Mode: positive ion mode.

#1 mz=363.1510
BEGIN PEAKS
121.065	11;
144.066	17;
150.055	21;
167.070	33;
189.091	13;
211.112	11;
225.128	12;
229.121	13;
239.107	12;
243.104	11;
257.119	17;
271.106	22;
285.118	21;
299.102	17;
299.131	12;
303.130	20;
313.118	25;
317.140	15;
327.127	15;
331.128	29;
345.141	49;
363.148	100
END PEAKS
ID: Losses from the precursor: H2O to 345.141, C2H4O2 to 303.130. Tentative formulas, best first: C19H21F2N2O3+, score 0.82. If right, neutral C19H20F2N2O3, [M+H]+. Under C19H21F2N2O3+: main product ions: 345.141 C19H19F2N2O2+, 331.128 C18H17F2N2O2+, 303.130 C17H17F2N2O+, 299.102 C17H13F2N2O+, 271.106 C16H13F2N2+, 257.119 C16H17O3+, 239.107 C16H15O2+, 211.112 C15H15O+, 189.091 C12H13O2+, 167.070 C9H11O3+, 150.055 C8H8NO2+, 144.066 C6H10NO3+, 121.065 C8H9O+. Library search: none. RT 3.5 min.

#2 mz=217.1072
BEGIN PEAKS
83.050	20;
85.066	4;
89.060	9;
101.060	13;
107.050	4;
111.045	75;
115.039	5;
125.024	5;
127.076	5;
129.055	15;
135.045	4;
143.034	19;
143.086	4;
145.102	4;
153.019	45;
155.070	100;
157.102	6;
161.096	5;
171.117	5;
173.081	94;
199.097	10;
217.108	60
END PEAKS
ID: Tentatively Lactone G (AA-DEG), O=C1CCCCC(=O)OCCOCCO1 (C10H16O5, [M+H]+). (p = 0.59). RT 3.5 min.
Fragment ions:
83.050 C5H7O+ (C5H10O4 lost)
85.066 C5H9O+ (C5H8O4 lost)
89.060 C4H9O2+ (C6H8O3 lost)
101.060 C5H9O2+ (C5H8O3 lost)
107.050 C7H7O+ (C3H10O4 lost)
111.045 C6H7O2+ (C4H10O3 lost)
115.039 C5H7O3+ (C5H10O2 lost)
127.076 C7H11O2+ (C3H6O3 lost)
129.055 C6H9O3+ (C4H8O2 lost)
135.045 C8H7O2+ (C2H10O3 lost)
143.034 C6H7O4+ (C4H10O lost)
155.070 C8H11O3+ (C2H6O2 lost)
173.081 C8H13O4+ (C2H4O lost)
199.097 C10H15O4+ (H2O lost)
217.108 C10H17O5+ precursor
Chance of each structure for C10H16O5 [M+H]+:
Lactone G (AA-DEG), O=C1CCCCC(=O)OCCOCCO1 0.59
something else 0.41

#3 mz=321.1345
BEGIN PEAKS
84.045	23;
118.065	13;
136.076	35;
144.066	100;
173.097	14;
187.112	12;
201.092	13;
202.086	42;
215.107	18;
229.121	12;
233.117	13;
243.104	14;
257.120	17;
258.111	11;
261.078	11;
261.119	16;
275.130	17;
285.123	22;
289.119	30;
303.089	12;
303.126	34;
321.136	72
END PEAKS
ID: Composition C17H21O6+; not identified further. This scan alone may not settle the call. Much of the strong signal is not assigned to this ion. RT 3.5 min.

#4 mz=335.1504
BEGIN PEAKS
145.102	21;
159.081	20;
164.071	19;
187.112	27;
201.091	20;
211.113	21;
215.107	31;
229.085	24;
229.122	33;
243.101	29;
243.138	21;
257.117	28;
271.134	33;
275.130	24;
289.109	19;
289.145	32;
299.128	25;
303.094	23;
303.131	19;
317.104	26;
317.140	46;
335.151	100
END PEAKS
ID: Likely formula C18H22O6 ([M+H]+, ion C18H23O6+). (p = 0.75). RT 3.5 min.
Fragment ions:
145.102 C11H13+ (C7H10O6 lost)
159.081 C11H11O+ (C7H12O5 lost)
187.112 C13H15O+ (C5H8O5 lost)
211.113 C15H15O+ (C3H8O5 lost)
215.107 C14H15O2+ (C4H8O4 lost)
243.138 C16H19O2+ (C2H4O4 lost)
257.117 C16H17O3+ (C2H6O3 lost)
271.134 C17H19O3+ (CH2O2 + H2O lost)
275.130 C16H19O4+ (C2H4O2 lost)
289.109 C16H17O5+ (C2H6O lost)
289.145 C17H21O4+ (CH2O2 lost)
299.128 C18H19O4+ (2 H2O lost)
317.140 C18H21O5+ (H2O lost)
335.151 C18H23O6+ precursor

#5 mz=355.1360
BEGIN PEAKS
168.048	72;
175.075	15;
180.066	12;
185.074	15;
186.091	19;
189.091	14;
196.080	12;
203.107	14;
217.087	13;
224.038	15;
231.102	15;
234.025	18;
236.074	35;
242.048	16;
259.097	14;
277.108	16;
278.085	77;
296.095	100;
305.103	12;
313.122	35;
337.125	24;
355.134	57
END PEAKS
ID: Formula: undetermined. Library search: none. RT 3.6 min.

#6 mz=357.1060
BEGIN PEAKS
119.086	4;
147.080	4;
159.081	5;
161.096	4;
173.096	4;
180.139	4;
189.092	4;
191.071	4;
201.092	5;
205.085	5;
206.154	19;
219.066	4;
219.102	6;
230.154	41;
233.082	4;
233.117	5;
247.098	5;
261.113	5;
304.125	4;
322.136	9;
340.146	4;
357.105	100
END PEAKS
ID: Fragments with one fitting formula: 119.086 C9H11+. Formula: undetermined. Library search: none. RT 3.6 min.

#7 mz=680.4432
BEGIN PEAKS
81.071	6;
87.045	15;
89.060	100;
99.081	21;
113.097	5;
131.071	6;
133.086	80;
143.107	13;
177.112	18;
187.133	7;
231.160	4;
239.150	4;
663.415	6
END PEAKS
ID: [M+NH4]+ of C30H62O15; a weak lead is OCCOCCOCCOCCOCCOCCOCCCCOCCOCCOCCOCCOCCOCCOCCO or something close to it. (p = 0.52). RT 3.6 min.
Fragment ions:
81.071 C6H9+
87.045 C4H7O2+
89.060 C4H9O2+
99.081 C6H11O+
113.097 C7H13O+
131.071 C6H11O3+
133.086 C6H13O3+
143.107 C8H15O2+
177.112 C8H17O4+
187.133 C10H19O3+
231.160 C12H23O4+
663.415 C30H63O15+ (NH3 lost)
Chance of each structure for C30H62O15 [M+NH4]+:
CCOCCOCCOCCOCCOCCOCCOCCOCCOCCOCCOCCOCCOCCOCCO 0.30
OCCOCCOCCOCCOCCOCCOCCCCOCCOCCOCCOCCOCCOCCOCCO 0.17
something else 0.53

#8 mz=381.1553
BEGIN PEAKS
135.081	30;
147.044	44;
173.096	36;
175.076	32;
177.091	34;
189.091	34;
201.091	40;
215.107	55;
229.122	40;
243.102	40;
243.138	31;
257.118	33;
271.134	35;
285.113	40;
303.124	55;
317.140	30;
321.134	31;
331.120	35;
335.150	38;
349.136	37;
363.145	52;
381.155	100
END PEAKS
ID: Likely formula C19H24O8 ([M+H]+, ion C19H25O8+). (p = 0.85). RT 3.7 min.
Fragment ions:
135.081 C9H11O+
147.044 C9H7O2+
175.076 C11H11O2+
177.091 C11H13O2+
189.091 C12H13O2+ (C7H12O6 lost)
201.091 C13H13O2+ (C6H12O6 lost)
215.107 C14H15O2+ (C5H10O6 lost)
229.122 C15H17O2+ (C4H8O6 lost)
243.102 C15H15O3+ (C4H10O5 lost)
243.138 C16H19O2+ (C3H6O6 lost)
257.118 C16H17O3+ (C3H8O5 lost)
271.134 C17H19O3+ (C2H6O5 lost)
285.113 C17H17O4+ (C2H8O4 lost)
303.124 C17H19O5+ (C2H6O3 lost)
317.140 C18H21O5+ (CH2O2 + H2O lost)
321.134 C17H21O6+ (C2H4O2 lost)
331.120 C18H19O6+ (CH6O2 lost)
335.150 C18H23O6+ (CH2O2 lost)
363.145 C19H23O7+ (H2O lost)
381.155 C19H25O8+ precursor

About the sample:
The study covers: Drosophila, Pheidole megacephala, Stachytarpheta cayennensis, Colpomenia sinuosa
Mass spectrometer: Q Exactive
Material: seawater dissolved organic matter
Latitude and longitude as deposited: 21.63 N, 158.05 W
Extract: methanol (100%)
Method: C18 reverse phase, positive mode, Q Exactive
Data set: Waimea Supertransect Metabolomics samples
